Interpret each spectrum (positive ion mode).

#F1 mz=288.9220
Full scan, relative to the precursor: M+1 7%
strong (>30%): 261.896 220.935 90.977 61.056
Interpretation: Reads as inorganic or metal-containing ion. Estimated probability 0.65. Retention time: 9.7 min. Energy setting: 23.

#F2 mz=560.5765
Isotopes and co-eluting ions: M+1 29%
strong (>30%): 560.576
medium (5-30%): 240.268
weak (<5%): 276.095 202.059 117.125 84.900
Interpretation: Formula candidates: C38H74NO+ 0.49. Retention time: 9.8 min. Energy setting: 23.

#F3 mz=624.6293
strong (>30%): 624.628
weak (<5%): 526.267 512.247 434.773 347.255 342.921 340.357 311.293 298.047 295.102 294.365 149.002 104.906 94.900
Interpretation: Tentative composition C40H82NO3+. The spectrum may be mixed. Retention time: 9.8 min. Energy setting: 23.

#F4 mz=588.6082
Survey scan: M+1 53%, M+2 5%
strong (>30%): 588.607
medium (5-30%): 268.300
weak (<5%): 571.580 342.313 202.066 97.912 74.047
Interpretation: Tentative composition C40H78NO+. Estimated probability 0.84. Retention time: 9.8 min. Energy setting: 23.
Peaks: 588.607 = precursor | 571.580 = C40H75O+ (loss of NH3) | 268.300 = C18H38N+
Ranked candidates for C40H77NO [M+H]+: N-[(Z)-octadec-9-enyl]docos-13-enamide, CCCCCCCCC=CCCCCCCCCCCCC(=O)NCCCCCCCCC=CCCCCCCCC, p=0.46 | not listed, p=0.54

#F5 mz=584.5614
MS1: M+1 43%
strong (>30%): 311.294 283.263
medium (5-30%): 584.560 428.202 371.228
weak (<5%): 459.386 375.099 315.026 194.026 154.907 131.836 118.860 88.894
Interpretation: Formula candidates: C36H74NO4+ 0.82. The first would be C36H70O4 as [M+NH4]+. Assuming C36H74NO4+: peaks explained: 311.294 C20H39O2+, 283.263 C18H35O2+. Retention time: 9.9 min. Energy setting: 23.

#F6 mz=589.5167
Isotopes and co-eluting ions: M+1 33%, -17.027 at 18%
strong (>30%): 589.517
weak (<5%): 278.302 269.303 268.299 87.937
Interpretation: The ion is C36H70NaO4+. This ion alone may not settle the call. Retention time: 9.9 min. Energy setting: 23.

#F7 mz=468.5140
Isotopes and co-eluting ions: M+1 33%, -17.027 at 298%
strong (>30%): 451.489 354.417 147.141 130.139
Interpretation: The ion is C31H66NO+. Retention time: 9.9 min. Energy setting: 23.

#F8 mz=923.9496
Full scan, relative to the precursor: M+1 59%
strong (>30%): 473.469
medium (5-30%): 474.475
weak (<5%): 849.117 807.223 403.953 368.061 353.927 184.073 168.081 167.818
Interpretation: Ion C62H124NaO2+, likely [2M+Na]+ of C31H62O; structure open. This ion alone may not settle the call. Estimated probability 0.84. Retention time: 9.9 min. Energy setting: 23.
Peaks: 473.469 = C31H62NaO+

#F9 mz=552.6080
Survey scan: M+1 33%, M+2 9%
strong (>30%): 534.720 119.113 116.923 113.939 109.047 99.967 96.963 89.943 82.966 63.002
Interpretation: Reads as inorganic or metal-containing ion. Estimated probability 0.65. Retention time: 9.9 min. Energy setting: 23.

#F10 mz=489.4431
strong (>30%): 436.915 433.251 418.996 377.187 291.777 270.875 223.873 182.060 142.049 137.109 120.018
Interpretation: The ion is C31H62KO+. This ion alone may not settle the call. The spectrum may be mixed. Retention time: 10.0 min. Energy setting: 23.

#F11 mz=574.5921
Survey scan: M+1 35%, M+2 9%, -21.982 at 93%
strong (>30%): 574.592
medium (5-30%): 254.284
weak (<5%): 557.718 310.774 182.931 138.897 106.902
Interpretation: Reads as inorganic or metal-containing ion. Estimated probability 0.65. Retention time: 10.0 min. Energy setting: 23.

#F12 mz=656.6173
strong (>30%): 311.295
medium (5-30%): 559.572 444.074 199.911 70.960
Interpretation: Formula candidates: C40H82NO5+ 0.22. The spectrum may be mixed. Retention time: 10.0 min. Energy setting: 23.

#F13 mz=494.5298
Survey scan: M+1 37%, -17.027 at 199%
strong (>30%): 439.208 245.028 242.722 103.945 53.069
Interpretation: Tentative composition C33H68NO+. This ion alone may not settle the call. Much of the strong signal is not assigned to this ion. Retention time: 10.1 min. Energy setting: 23.

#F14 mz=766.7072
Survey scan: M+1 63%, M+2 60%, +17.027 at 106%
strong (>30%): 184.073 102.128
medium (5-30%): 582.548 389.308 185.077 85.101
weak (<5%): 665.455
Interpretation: Unassigned. Retention time: 10.1 min. Energy setting: 23.

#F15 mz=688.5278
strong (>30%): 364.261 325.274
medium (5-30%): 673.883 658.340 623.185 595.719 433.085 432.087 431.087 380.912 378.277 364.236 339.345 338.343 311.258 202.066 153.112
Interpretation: Tentative composition C38H75NO7P+. Estimated probability 0.59. The spectrum may be mixed. Retention time: 10.2 min. Energy setting: 23.
Peaks: 378.277 = C19H41NO4P+ | 364.261 = C18H39NO4P+ | 325.274 = C20H37O3+ | 311.258 = C19H35O3+

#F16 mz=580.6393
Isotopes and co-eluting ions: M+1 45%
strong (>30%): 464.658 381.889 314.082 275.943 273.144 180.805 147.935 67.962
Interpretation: Reads as inorganic or metal-containing ion. Estimated probability 0.65. Retention time: 10.5 min. Energy setting: 23.

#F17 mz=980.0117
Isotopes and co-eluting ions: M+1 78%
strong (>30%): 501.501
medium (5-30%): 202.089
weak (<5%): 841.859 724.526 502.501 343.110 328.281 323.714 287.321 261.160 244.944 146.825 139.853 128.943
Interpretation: Tentative composition C66H132NaO2+. This ion alone may not settle the call. Estimated probability 0.83. Retention time: 10.5 min. Energy setting: 23.
Peaks: 501.501 = C33H66NaO+

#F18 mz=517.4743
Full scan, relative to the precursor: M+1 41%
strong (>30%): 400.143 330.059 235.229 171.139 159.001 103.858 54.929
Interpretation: Tentative composition C33H66KO+. This ion alone may not settle the call. Retention time: 10.5 min. Energy setting: 23.

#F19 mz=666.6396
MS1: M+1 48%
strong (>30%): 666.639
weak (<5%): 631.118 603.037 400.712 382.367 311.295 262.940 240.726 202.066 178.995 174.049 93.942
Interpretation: Tentative composition C42H84NO4+. Retention time: 10.6 min. Energy setting: 23.

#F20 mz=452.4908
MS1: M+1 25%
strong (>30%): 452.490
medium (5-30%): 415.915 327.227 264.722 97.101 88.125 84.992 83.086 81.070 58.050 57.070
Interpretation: The ion is C31H63O+. The selected precursor is its M+1 isotope peak. Retention time: 10.9 min. Energy setting: 23.

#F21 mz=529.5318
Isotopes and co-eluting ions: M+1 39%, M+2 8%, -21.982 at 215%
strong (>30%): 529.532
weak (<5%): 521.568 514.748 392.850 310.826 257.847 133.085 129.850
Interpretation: Reads as inorganic or metal-containing ion. Estimated probability 0.65. Retention time: 11.0 min. Energy setting: 23.

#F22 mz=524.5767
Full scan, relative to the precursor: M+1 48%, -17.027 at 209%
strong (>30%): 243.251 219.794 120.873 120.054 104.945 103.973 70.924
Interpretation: Reads as inorganic or metal-containing ion. Estimated probability 0.65. Retention time: 11.0 min. Energy setting: 23.

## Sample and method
Species: Homo sapiens
Instrument: Thermo Orbitrap Exploris 240
Time: 72 hours post infection
Strain: HFF-hTERT fibroblasts
Material: cultured fibroblast cells
Treatment: HCMV infection (TB40/E-GFP)
This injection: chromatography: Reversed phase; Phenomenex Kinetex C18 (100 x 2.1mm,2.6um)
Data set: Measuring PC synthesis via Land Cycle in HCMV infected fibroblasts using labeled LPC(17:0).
